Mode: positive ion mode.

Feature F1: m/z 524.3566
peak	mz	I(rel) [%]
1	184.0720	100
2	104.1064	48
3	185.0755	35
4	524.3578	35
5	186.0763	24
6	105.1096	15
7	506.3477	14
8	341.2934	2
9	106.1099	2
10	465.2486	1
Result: Ion formula probably C26H53NO7P+. What was isolated is the M+2 isotope of that ion. tR 19.3 min.

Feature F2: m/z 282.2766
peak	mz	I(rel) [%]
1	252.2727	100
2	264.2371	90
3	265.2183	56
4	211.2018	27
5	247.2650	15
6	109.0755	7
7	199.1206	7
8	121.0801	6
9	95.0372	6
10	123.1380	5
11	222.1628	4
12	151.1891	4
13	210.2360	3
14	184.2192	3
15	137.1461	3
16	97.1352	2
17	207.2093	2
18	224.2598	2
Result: Ion formula probably C18H36NO+. Much of the strong signal is not assigned to this ion. tR 19.4 min.

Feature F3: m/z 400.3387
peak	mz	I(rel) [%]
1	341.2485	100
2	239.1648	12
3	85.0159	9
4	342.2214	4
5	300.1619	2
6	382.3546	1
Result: Ion formula probably C23H46NO4+. A better scan would help confirm this. Much of the strong signal is not assigned to this ion. tR 19.7 min.

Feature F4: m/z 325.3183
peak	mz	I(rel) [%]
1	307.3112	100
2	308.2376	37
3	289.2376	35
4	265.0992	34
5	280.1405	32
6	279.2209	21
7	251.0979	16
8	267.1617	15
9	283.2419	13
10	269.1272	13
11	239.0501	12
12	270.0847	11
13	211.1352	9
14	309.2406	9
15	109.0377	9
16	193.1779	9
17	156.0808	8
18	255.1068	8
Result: Ion formula probably C20H41N2O+. A better scan would help confirm this. Much of the strong signal is not assigned to this ion. tR 19.8 min.

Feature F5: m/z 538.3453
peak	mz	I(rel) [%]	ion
1	520.3353	100	C26H51NO7P+ (loss of H2O)
2	184.0146	65	C7H7NO3P+
3	521.1150	32
4	505.0515	8
5	282.9767	4
6	502.3009	3
7	522.0389	2
8	479.4156	2
9	280.9814	2
10	397.3762	1
11	478.3622	1
12	282.0235	1
13	480.3908	1
Result: Ion formula probably C26H53NO8P+. tR 19.5 min.

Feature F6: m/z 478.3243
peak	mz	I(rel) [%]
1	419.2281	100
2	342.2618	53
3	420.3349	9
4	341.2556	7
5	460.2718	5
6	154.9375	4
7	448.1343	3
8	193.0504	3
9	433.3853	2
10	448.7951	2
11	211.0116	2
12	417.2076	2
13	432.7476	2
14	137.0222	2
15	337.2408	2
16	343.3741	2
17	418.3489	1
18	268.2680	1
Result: Ion formula C24H49NO6P+; adduct and structure open. A better scan would help confirm this. tR 19.8 min.

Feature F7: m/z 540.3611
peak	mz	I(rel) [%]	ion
1	184.0719	100	C5H15NO4P+
2	104.1064	54	C5H14NO+
3	540.3619	24	precursor
4	522.3516	8	C26H53NO7P+ (loss of H2O)
5	258.1083	3
6	124.9989	2
7	357.2968	1
8	185.0757	1
Result: Likely formula C26H54NO8P ([M+H]+, ion C26H55NO8P+). Class: Glycerophospholipids. tR 19.6 min.

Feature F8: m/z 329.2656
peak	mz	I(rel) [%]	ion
1	219.2091	100	C16H27+ (loss of C3H10O4)
2	237.2196	79	C16H29O+ (loss of C3H8O3)
3	98.9837	72
4	121.1004	64	C9H13+
5	135.1159	61	C10H15+ (loss of C9H22O4)
6	311.2563	50	C19H35O3+ (loss of H2O)
7	149.1314	36	C11H17+ (loss of C8H20O4)
8	123.1161	28	C9H15+
9	195.0346	28
10	109.1006	25	C8H13+
11	95.0850	22	C7H11+
12	163.1468	21	C12H19+ (loss of C7H18O4)
13	137.1314	19	C10H17+ (loss of C9H20O4)
14	97.1006	18	C7H13+
15	107.0849	18	C8H11+
16	187.1105	16
17	174.9908	13
18	268.2619	13
Result: Likely formula C19H36O4 ([M+H]+, ion C19H37O4+). tR 19.8 min.

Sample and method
Species: Mus musculus
Preparation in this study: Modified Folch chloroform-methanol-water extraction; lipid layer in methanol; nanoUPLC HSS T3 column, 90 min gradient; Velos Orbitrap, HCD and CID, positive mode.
Material: lung
Method: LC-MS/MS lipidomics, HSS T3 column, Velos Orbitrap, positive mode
Strain: C57BL/6J
Title: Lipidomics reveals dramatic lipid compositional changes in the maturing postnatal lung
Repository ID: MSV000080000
